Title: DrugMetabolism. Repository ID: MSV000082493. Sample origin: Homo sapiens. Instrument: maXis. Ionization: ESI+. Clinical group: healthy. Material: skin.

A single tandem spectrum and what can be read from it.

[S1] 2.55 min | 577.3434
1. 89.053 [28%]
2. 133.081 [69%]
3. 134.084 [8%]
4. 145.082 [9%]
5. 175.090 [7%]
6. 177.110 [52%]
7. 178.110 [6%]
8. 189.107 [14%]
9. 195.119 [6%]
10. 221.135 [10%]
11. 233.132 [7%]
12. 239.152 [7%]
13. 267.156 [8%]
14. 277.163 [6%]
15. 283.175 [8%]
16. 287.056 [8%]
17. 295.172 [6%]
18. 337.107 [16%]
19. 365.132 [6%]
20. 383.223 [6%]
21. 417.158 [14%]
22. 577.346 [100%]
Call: Tentative composition C25H53O14+. This scan alone may not settle the call.
